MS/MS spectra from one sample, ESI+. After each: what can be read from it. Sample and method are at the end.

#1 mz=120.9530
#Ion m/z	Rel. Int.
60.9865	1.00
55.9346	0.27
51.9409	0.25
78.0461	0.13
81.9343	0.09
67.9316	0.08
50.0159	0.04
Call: Reads as inorganic or metal-containing ion. Confidence 0.80. Retention time: 0.8 min.

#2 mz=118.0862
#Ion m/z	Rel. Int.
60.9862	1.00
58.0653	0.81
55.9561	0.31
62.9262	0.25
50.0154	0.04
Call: Ion formula probably C5H12NO2+. Some main peaks are unassigned, so the spectrum may be mixed. Retention time: 0.9 min.

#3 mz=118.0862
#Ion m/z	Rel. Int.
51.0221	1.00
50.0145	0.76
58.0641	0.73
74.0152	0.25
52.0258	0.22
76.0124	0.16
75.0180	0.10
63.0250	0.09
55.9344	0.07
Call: Ion formula probably C5H12NO2+. Likely class: Carboxylic acids and derivatives. Confidence 0.67. Retention time: 1.2 min.
Assigned peaks: 58.0641 C3H8N+; 51.0221 C4H3+

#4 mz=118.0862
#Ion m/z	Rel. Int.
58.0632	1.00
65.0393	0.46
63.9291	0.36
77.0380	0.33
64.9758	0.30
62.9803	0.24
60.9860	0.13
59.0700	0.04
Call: Ion formula probably C5H12NO2+. Some main peaks are unassigned, so the spectrum may be mixed. Retention time: 1.2 min.

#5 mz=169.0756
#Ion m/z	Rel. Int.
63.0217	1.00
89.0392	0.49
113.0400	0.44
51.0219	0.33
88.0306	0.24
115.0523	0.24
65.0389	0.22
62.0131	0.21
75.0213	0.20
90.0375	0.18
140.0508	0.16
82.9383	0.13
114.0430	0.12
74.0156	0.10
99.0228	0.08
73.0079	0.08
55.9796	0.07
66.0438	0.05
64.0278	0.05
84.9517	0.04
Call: [M+H]+ of C11H8N2; best candidate, uncertain: Norharman, c1ccc2c(c1)[nH]c1cnccc12. Confidence 0.52. Retention time: 1.1 min.
Assigned peaks: 115.0523 C9H7+; 89.0392 C7H5+; 65.0389 C5H5+; 63.0217 C5H3+; 51.0219 C4H3+
Chance of each structure for C11H8N2 [M+H]+: Norharman, c1ccc2c(c1)[nH]c1cnccc12: 52%; C1=Cc2c[nH]c3cccc(c23)C=N1: 4%; not listed: 44%

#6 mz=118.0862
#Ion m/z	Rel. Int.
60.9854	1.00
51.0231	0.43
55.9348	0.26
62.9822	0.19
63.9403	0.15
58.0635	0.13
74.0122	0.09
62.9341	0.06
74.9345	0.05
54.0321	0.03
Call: Ion formula probably C5H12NO2+. Some main peaks are unassigned, so the spectrum may be mixed. Retention time: 1.2 min.

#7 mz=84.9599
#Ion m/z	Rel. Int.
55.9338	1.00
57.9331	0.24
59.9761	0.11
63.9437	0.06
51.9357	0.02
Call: Reads as inorganic or metal-containing ion. A better scan would help confirm this. Confidence 0.76. Retention time: 0.8 min.

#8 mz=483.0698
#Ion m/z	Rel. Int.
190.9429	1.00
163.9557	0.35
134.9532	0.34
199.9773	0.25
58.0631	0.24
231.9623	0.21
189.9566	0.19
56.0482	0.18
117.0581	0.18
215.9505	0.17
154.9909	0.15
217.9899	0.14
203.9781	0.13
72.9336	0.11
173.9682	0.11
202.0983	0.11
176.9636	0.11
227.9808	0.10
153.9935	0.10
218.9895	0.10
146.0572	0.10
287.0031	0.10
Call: Reads as inorganic or metal-containing ion. A better scan would help confirm this. Confidence 0.76. Retention time: 1.3 min.

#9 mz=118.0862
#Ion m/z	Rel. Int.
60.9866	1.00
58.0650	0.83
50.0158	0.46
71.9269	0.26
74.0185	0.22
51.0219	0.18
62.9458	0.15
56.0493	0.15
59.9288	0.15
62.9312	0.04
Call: Ion formula probably C5H12NO2+. Some main peaks are unassigned, so the spectrum may be mixed. Retention time: 1.1 min.

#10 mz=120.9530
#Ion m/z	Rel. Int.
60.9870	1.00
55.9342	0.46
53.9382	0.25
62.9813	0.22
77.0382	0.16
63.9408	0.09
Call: Reads as inorganic or metal-containing ion. A better scan would help confirm this. Confidence 0.78. Retention time: 0.7 min.

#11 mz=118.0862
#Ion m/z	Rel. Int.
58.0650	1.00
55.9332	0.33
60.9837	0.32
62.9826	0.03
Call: Ion formula probably C5H12NO2+. Likely class: Carboxylic acids and derivatives. Confidence 0.89. Retention time: 0.9 min.
Assigned peaks: 58.0650 C3H8N+

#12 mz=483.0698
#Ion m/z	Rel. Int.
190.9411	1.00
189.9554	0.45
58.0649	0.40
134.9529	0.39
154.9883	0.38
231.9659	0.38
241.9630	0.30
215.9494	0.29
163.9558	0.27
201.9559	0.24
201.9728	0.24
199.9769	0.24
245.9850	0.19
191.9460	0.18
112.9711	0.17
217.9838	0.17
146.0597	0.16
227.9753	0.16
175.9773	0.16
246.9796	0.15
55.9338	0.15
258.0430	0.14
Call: Reads as inorganic or metal-containing ion. Confidence 0.80. Retention time: 1.2 min.

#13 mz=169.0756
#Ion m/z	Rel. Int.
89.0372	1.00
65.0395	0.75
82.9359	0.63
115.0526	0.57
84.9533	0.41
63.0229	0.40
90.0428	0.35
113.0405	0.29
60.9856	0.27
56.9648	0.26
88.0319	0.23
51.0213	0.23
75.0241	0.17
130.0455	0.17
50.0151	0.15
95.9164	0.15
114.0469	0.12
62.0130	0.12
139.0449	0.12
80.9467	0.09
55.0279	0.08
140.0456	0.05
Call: Tentatively Norharman, c1ccc2c(c1)[nH]c1cnccc12 or a related isomer (C11H8N2, [M+H]+). A better scan would help confirm this. Confidence 0.62. Retention time: 1.1 min.
Assigned peaks: 115.0526 C9H7+; 89.0372 C7H5+; 65.0395 C5H5+; 63.0229 C5H3+; 55.0279 C2H3N2+; 51.0213 C4H3+

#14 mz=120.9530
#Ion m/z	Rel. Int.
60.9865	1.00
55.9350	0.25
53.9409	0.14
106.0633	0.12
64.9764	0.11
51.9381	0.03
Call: Reads as inorganic or metal-containing ion. A better scan would help confirm this. Confidence 0.78. Retention time: 0.7 min.

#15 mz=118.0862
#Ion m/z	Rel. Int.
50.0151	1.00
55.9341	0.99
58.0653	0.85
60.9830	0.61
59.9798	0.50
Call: Ion formula probably C5H12NO2+. Some main peaks are unassigned, so the spectrum may be mixed. Retention time: 0.9 min.

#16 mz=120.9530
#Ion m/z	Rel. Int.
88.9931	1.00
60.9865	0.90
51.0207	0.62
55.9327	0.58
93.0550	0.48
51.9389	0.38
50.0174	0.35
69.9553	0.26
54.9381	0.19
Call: Reads as inorganic or metal-containing ion. A better scan would help confirm this. Confidence 0.78. Retention time: 0.8 min.

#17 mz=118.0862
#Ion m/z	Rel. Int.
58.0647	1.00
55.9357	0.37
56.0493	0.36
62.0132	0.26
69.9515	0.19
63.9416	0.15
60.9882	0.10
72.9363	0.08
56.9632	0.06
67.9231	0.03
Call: Composition C5H12NO2+; not identified further. A better scan would help confirm this. Confidence 0.97. Retention time: 0.9 min.
Assigned peaks: 58.0647 C3H8N+; 56.0493 C3H6N+

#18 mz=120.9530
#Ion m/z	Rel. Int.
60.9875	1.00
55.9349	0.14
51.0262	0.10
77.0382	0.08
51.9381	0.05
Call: Reads as inorganic or metal-containing ion. A better scan would help confirm this. Confidence 0.78. Retention time: 0.7 min.

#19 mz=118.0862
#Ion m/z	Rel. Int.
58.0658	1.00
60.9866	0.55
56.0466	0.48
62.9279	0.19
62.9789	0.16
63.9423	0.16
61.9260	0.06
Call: Composition C5H12NO2+; not identified further. Some main peaks are unassigned, so the spectrum may be mixed. Retention time: 1.1 min.

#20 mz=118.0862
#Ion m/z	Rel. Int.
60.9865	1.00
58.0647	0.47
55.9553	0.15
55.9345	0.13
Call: Composition C5H12NO2+; not identified further. Some main peaks are unassigned, so the spectrum may be mixed. Retention time: 0.8 min.

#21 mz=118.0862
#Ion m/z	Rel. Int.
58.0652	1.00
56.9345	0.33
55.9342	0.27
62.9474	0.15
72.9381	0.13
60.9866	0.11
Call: Composition C5H12NO2+; not identified further. A better scan would help confirm this. Confidence 0.96. Retention time: 0.7 min.
Assigned peaks: 58.0652 C3H8N+

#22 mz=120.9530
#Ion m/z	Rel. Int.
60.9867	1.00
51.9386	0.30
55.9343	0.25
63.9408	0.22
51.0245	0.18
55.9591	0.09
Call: Reads as inorganic or metal-containing ion. Confidence 0.80. Retention time: 0.7 min.

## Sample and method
Source: Antarctic bacteria
Mass spectrometer: Agilent QTOF
Preparation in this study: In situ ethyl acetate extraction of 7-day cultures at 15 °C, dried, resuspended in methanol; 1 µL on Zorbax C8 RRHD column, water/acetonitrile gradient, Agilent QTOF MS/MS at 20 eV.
Medium: ISP4
Dataset: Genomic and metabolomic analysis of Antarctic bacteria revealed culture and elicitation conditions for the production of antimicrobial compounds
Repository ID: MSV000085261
